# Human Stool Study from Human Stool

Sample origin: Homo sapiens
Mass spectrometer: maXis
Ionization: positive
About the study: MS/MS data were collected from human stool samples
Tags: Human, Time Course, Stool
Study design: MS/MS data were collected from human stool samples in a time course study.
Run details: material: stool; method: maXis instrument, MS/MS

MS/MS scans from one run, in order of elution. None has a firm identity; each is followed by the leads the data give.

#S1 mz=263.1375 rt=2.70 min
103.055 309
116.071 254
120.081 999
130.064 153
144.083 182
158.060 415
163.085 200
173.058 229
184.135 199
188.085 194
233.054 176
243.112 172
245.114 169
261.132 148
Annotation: Small ions: 116.071 C5H10NO2+. Formula: undetermined. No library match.

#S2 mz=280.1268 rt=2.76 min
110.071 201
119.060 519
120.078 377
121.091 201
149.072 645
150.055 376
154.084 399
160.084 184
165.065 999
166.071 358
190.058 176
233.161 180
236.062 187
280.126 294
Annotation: Formula: undetermined. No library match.

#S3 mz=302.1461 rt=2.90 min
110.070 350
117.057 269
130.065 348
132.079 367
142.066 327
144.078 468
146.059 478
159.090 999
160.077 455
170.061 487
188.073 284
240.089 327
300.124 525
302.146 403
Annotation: Formula: undetermined. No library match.

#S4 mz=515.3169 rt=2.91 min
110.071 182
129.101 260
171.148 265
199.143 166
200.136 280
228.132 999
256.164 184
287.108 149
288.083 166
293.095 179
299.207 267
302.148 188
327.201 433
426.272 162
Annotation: Formula: undetermined. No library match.

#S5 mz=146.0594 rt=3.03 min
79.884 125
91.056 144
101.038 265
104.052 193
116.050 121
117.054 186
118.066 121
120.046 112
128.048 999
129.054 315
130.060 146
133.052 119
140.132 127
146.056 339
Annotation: Losses from the precursor: H2O to 128.048, CH3NO to 101.038. Small ions: 118.066 C8H8N+, 116.050 C8H6N+. Formula: undetermined. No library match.

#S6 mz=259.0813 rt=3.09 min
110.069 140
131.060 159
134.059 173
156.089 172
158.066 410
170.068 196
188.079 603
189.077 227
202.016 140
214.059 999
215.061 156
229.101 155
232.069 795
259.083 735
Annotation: Losses from the precursor: HCN to 232.069, CH3NO to 214.059. Formula: undetermined. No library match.

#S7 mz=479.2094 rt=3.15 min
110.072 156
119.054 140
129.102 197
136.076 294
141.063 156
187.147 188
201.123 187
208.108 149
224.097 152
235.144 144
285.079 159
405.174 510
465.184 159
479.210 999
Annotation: Formula: undetermined. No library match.

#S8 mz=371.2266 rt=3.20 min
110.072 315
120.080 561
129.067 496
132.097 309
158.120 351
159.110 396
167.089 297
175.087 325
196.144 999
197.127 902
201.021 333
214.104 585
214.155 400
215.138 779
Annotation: Small ions: 158.120 C8H16NO2+. Formula: undetermined. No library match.

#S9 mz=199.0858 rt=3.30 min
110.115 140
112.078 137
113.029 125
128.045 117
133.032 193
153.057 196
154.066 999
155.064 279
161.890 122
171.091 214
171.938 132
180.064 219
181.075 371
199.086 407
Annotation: Losses from the precursor: H2O to 181.075, CO to 171.091. Formula: undetermined. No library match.

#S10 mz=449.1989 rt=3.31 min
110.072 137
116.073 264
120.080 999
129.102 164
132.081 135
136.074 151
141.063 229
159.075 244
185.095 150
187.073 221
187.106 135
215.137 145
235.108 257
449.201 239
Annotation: Small ions: 132.081 C9H10N+. Formula: undetermined. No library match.

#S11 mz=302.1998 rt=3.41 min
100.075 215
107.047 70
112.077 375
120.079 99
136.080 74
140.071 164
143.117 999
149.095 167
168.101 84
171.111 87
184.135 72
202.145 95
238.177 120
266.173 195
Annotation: Small ions: 112.077 C6H10NO+. Formula: undetermined. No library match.

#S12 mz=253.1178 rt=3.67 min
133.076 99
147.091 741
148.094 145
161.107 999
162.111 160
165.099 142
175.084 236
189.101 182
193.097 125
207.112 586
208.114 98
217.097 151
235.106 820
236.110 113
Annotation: Likely formula C12H16N2O4 ([M+H]+, ion C12H17N2O4+).

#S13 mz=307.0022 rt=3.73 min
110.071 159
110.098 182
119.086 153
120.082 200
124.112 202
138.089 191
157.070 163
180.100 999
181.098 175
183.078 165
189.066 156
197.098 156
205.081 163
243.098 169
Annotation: Formula: undetermined. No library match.

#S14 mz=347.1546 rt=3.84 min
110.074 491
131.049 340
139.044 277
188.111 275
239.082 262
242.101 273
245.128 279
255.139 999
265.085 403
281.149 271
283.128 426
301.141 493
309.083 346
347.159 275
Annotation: Formula: undetermined. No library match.

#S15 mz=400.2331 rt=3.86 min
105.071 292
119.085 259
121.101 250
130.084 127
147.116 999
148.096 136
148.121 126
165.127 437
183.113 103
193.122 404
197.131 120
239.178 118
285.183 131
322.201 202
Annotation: Small ions: 105.071 C8H9+. Formula: undetermined. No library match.

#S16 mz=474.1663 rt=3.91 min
120.080 112 C8H10N+
136.075 107
163.038 999 C7H5N3O2+•
201.120 125
215.137 120
223.085 127 C11H13NO4+•
243.132 206
251.115 180 C13H17NO4+•
267.109 255
277.093 189
295.106 445 C14H17NO6+•
296.111 149
312.135 604 C17H18N3O3+ (C9H6O3 lost)
313.135 112 C21H17N2O+ (C5H7NO5 lost)
Annotation: Likely formula C26H23N3O6 ([M+H]+, ion C26H24N3O6+).

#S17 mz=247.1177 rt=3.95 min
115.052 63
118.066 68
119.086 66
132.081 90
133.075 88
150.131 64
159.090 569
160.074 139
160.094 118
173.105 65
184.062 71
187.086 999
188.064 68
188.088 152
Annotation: Small ions: 132.081 C9H10N+, 119.086 C9H11+, 118.066 C8H8N+. Formula: undetermined. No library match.

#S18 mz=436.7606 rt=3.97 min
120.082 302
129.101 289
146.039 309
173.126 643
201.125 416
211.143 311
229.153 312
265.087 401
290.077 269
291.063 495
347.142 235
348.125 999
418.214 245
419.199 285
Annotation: Small ions: 120.082 C8H10N+. Often a marker: 120.082 (phenylalanine immonium); isomers are possible. Formula: undetermined. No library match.

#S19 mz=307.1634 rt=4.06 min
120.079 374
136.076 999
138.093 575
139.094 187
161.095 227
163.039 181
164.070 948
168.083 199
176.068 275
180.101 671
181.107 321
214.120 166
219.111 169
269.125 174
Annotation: Small ions: 138.093 C8H12NO+. Tentative formulas, best first: C11H23N4O6+ (84% of fragment height). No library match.

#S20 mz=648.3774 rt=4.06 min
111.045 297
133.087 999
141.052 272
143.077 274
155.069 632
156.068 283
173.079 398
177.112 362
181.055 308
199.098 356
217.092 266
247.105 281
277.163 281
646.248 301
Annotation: Formula: undetermined. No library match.

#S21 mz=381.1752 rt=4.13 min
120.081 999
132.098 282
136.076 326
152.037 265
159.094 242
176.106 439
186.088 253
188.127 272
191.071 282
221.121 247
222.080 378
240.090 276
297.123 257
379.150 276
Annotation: Small ions: 120.081 C8H10N+. Often a marker: 120.081 (phenylalanine immonium); isomers are possible. Formula: undetermined. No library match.

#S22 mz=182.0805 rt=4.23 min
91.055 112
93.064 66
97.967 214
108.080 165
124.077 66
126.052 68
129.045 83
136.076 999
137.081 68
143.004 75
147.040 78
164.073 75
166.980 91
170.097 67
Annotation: Best ion formula, uncertain: C7H13NNaO3+.

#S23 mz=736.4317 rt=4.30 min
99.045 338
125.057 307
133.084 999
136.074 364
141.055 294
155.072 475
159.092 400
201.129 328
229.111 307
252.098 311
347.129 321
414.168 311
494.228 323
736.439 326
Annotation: Small ions: 159.092 C10H11N2+, 99.045 C5H7O2+. Often a marker: 159.092 (tryptophan immonium); isomers are possible. Formula: undetermined. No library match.

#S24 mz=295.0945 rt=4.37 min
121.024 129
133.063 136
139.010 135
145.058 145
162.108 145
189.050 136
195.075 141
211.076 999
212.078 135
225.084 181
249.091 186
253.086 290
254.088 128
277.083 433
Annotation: Losses from the precursor: H2O to 277.083. Formula: undetermined. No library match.

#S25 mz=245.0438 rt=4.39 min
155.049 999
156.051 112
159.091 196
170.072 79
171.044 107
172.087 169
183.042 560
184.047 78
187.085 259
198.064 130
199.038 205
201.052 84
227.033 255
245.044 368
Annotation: Losses from the precursor: H2O to 227.033, CH2O2 to 199.038. Tentative formulas, best first: C6H14O8P+ (46% of fragment height); C11H10NaO5+ (53% of fragment height). The first would be C6H13O8P as [M+H]+. Assuming C6H14O8P+: fragments: 227.033 C6H12O7P+, 201.052 C5H14O6P+, 199.038 C5H12O6P+, 183.042 C5H12O5P+, 155.049 C4H12O4P+. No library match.

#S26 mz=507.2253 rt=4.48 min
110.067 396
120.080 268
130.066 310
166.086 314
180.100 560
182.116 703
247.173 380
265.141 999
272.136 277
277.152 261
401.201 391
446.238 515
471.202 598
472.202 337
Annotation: Losses from the precursor: 2 H2O to 471.202. Small ions: 130.066 C9H8N+. Often a marker: 130.066 (indole methylene); isomers are possible. Formula: undetermined. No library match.

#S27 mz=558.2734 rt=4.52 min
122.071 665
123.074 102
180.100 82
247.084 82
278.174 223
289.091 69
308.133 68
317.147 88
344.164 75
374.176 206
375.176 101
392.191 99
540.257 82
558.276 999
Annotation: Small ions: 122.071 C6H8N3+. Formula: undetermined. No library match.

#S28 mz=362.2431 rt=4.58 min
126.092 58 C7H12NO+
146.097 42 C10H12N+
160.111 219
182.116 65
194.118 104 C11H16NO2+ (C9H16N2O lost)
202.122 56 C13H16NO+ (C7H16N2O2 lost)
206.117 99 C12H16NO2+ (C8H16N2O lost)
208.132 41
220.133 999 C13H18NO2+ (C7H14N2O lost)
221.134 165
237.161 109 C13H21N2O2+ (C7H11NO lost)
285.195 102
286.200 41
345.217 106 C20H29N2O3+ (NH3 lost)
Annotation: Best ion formula, uncertain: C20H32N3O3+.

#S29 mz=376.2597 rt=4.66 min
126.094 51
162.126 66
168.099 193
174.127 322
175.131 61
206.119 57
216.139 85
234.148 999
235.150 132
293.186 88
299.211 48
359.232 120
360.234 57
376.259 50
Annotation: Losses from the precursor: NH3 to 359.232. Tentative formulas, best first: C19H35N3NaO3+ (72% of fragment height). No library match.
